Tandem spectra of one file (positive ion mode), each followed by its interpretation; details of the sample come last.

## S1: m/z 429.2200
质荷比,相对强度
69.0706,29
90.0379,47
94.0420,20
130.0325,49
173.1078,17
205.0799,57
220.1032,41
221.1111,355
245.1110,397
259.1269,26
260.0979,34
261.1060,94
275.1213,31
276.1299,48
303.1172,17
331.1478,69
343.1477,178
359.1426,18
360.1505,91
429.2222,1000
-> Candidate ion formulas, none certain: C24H33N2O3S+ (93% of fragment height). Fragments with one fitting formula: 69.0706 C5H9+. RT = 2.6 min

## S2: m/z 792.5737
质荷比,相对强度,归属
60.0817,56,C3H10N+
67.0551,47,C5H7+
86.0972,280,C5H12N+
91.0550,43,C7H7+
125.0003,182,C2H6O4P+
184.0739,1000,C5H15NO4P+
651.5364,123,C36H76O7P+
-> Likely the lipid PC 34:1;O2 (C42H82NO10P, [M+H]+). A better scan would help confirm this. (p = 0.86). RT = 3.5 min

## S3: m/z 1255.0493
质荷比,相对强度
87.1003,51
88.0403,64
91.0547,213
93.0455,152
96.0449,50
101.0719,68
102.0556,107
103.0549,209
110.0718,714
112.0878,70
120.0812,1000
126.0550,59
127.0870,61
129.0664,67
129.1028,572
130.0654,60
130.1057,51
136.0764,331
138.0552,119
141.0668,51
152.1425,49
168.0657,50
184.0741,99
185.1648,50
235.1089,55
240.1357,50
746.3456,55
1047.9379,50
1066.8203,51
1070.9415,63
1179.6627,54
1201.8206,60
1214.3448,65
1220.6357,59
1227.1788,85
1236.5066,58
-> Fragments with one fitting formula: 141.0668 C6H9N2O2+, 130.0654 C9H8N+, 129.0664 C5H9N2O2+, 120.0812 C8H10N+, 110.0718 C5H8N3+, 103.0549 C8H7+, 102.0556 C4H8NO2+, 101.0719 C4H9N2O+, 93.0455 C5H5N2+, 91.0547 C7H7+, 88.0403 C3H6NO2+. Commonly read as 120.0812 (phenylalanine immonium), 110.0718 (histidine immonium), 91.0547 (benzyl or tropylium), though other structures fit. RT = 2.8 min

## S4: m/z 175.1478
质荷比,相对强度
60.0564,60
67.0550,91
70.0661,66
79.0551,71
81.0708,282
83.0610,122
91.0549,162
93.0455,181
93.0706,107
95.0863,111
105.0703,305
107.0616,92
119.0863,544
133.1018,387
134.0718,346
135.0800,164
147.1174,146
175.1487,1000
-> Precursor loses C2H4 to 147.1174, C3H6 to 133.1018, C4H8 to 119.0863. Fragments with one fitting formula: 147.1174 C11H15+, 133.1018 C10H13+, 119.0863 C9H11+, 105.0703 C8H9+, 95.0863 C7H11+, 93.0706 C7H9+, 91.0549 C7H7+, 81.0708 C6H9+, 79.0551 C6H7+, 67.0550 C5H7+. Commonly read as 91.0549 (benzyl or tropylium), though other structures fit. RT = 3.9 min

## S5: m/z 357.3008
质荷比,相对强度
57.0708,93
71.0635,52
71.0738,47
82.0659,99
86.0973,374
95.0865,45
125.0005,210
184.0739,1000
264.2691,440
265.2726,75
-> Fragments with one fitting formula: 86.0973 C5H12N+, 82.0659 C5H8N+, 57.0708 C4H9+. RT = 4.0 min

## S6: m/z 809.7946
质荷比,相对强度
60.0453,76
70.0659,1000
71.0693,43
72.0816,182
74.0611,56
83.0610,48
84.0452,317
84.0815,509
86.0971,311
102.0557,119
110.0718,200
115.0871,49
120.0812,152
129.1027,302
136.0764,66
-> Fragments with one fitting formula: 120.0812 C8H10N+, 110.0718 C5H8N3+, 102.0557 C4H8NO2+, 86.0971 C5H12N+, 84.0815 C5H10N+, 84.0452 C4H6NO+, 74.0611 C3H8NO+, 72.0816 C4H10N+, 70.0659 C4H8N+, 60.0453 C2H6NO+. Commonly read as 120.0812 (phenylalanine immonium), 110.0718 (histidine immonium), 86.0971 (leucine or isoleucine immonium), though other structures fit. RT = 2.3 min

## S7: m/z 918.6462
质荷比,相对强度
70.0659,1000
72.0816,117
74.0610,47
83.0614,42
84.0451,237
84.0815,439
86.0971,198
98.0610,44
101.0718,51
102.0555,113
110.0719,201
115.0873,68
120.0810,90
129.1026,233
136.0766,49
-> Fragments with one fitting formula: 120.0810 C8H10N+, 115.0873 C5H11N2O+, 110.0719 C5H8N3+, 102.0555 C4H8NO2+, 101.0718 C4H9N2O+, 86.0971 C5H12N+, 84.0815 C5H10N+, 84.0451 C4H6NO+, 72.0816 C4H10N+, 70.0659 C4H8N+. Commonly read as 110.0719 (histidine immonium), 86.0971 (leucine or isoleucine immonium), 84.0815 (lysine or pipecolate immonium), though other structures fit. RT = 2.3 min

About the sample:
Organism: Mus musculus
Instrument: Q Exactive Plus
Latitude and longitude as deposited: 35.19 N, 97.44 W
Method: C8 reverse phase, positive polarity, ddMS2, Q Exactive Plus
Treatment: influenza A virus infection
Health: influenza
Material: lung tissue
Extract: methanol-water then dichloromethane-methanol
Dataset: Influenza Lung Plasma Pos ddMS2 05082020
